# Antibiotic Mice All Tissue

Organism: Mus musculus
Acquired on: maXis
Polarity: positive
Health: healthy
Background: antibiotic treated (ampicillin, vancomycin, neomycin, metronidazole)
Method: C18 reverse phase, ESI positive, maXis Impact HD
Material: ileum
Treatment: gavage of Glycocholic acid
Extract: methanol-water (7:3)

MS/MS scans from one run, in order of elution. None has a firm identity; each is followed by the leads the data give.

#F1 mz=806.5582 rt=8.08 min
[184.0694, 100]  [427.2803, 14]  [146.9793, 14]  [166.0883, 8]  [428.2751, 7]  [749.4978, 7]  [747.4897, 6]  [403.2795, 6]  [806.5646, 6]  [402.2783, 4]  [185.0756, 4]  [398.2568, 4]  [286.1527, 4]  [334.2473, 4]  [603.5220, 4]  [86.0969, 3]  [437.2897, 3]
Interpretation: Ion formula probably C46H79NO8P+. What was isolated is the M+2 isotope of that ion.

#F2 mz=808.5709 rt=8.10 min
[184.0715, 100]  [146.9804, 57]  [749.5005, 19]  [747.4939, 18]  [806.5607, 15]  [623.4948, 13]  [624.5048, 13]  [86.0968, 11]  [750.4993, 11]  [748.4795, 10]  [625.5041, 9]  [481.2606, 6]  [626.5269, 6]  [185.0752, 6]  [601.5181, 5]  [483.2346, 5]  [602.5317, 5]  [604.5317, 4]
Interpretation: Neutral losses: C3H9N to 749.5005. By mass alone: 86.0968 C5H12N+. Formula: undetermined. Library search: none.

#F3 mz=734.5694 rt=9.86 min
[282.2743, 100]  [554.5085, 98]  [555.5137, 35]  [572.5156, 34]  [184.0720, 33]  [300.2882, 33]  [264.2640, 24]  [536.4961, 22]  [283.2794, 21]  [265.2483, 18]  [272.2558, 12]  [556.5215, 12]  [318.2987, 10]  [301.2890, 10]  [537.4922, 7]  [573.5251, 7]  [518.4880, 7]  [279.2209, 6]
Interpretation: Neutral losses: C6H10O5 to 572.5156, C6H12O6 to 554.5085. Formula: undetermined. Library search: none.

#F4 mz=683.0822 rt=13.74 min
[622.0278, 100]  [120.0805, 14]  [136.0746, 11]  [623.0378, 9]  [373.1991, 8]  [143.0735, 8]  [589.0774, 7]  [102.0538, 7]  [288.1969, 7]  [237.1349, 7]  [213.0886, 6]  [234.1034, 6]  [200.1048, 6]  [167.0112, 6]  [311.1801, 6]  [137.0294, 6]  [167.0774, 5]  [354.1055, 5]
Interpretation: By mass alone: 102.0538 C4H8NO2+. Formula: undetermined. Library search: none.
